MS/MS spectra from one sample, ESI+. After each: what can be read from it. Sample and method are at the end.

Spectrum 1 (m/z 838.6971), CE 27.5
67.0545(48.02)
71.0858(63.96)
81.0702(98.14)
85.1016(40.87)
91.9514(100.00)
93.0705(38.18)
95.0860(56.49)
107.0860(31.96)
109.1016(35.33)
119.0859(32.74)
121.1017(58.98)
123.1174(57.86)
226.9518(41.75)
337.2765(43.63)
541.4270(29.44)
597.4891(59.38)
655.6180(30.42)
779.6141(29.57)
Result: Low-mass fragments fit 123.1174 C9H15+, 121.1017 C9H13+, 119.0859 C9H11+, 109.1016 C8H13+, 107.0860 C8H11+, 95.0860 C7H11+, 93.0705 C7H9+, 85.1016 C6H13+, 81.0702 C6H9+, 71.0858 C5H11+, 67.0545 C5H7+. Retention time: 17.9 min.

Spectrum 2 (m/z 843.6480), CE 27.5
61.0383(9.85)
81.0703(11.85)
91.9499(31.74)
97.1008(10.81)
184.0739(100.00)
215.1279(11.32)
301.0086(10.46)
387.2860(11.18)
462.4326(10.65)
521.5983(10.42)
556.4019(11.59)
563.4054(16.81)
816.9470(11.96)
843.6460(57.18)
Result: Low-mass fragments fit 97.1008 C7H13+, 81.0703 C6H9+. Retention time: 17.9 min.

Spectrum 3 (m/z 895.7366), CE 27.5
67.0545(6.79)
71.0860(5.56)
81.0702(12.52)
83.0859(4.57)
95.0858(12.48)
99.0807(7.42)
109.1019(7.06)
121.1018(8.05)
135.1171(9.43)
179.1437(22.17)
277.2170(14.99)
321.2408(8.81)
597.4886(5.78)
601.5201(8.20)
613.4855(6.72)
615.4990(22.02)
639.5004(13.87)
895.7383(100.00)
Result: Ion formula probably C55H100NaO7+. Retention time: 17.9 min.
Assigned peaks: 67.0545 C5H7+; 71.0860 C5H11+; 81.0702 C6H9+; 83.0859 C6H11+; 95.0858 C7H11+; 99.0807 C6H11O+; 109.1019 C8H13+; 121.1018 C9H13+; 135.1171 C10H15+; 179.1437 C12H19O+; 277.2170 C18H29O2+; 321.2408 C18H34NaO3+; 639.5004 C39H68NaO5+; 895.7383 precursor

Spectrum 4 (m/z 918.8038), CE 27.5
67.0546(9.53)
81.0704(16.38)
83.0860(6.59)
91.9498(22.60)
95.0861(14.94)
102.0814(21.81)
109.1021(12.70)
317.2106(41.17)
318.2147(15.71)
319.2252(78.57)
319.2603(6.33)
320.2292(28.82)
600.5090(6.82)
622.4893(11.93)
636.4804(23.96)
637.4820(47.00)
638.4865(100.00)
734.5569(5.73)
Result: Low-mass fragments fit 109.1021 C8H13+, 95.0861 C7H11+, 83.0860 C6H11+, 81.0704 C6H9+, 67.0546 C5H7+. The spectrum may be mixed. Retention time: 17.9 min.

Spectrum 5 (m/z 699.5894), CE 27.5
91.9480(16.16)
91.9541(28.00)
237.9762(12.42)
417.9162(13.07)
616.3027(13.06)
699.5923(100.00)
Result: Reads as inorganic or metal-containing ion. Estimated probability 0.65. Retention time: 18.0 min.

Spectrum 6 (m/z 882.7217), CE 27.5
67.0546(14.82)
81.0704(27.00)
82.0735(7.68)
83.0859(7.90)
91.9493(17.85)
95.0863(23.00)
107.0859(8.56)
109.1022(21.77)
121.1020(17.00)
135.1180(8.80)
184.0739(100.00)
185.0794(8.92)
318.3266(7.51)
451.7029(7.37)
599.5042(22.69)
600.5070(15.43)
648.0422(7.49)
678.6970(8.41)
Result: Likely the lipid PC O-44:4 (C52H98NO7P, [M+H]+). The selected precursor is its M+2 isotope peak. Estimated probability 0.89. The spectrum may be mixed. Retention time: 18.0 min.

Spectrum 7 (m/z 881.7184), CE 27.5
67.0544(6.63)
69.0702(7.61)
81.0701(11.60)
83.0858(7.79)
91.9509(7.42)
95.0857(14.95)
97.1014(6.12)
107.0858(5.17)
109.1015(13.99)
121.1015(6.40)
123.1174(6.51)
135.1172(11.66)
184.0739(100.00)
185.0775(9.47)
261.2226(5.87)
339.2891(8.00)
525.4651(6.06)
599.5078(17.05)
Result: Lipid PC O-44:4 (C52H98NO7P, [M+H]+); chains and positions are not fixed. The selected precursor is its M+1 isotope peak. Estimated probability 0.93. The spectrum may be mixed. Retention time: 18.0 min.

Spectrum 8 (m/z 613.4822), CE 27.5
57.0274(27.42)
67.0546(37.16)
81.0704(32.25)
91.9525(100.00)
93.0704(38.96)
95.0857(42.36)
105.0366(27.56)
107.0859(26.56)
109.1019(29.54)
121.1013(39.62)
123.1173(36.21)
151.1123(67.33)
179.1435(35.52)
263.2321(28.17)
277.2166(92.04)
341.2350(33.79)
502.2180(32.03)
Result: Ion formula probably C39H65O5+. This spectrum alone may not be enough to confirm it. Estimated probability 0.83. Retention time: 18.0 min.
Assigned peaks: 67.0546 C5H7+; 81.0704 C6H9+; 93.0704 C7H9+; 95.0857 C7H11+; 107.0859 C8H11+; 109.1019 C8H13+; 121.1013 C9H13+; 123.1173 C9H15+; 151.1123 C10H15O+; 179.1435 C12H19O+; 277.2166 C18H29O2+; 341.2350 C19H33O5+

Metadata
Organism or sample type: Mus musculus
Instrument: Thermo Q Exactive Orbitrap
Medium: control diet
Treatment: vehicle
Material: blood plasma
Run details: diet: ctrl; sample source: Plasma; chromatography: Reversed phase; Thermo Acclaim C30 (150 x 2.1mm,3um)
Project: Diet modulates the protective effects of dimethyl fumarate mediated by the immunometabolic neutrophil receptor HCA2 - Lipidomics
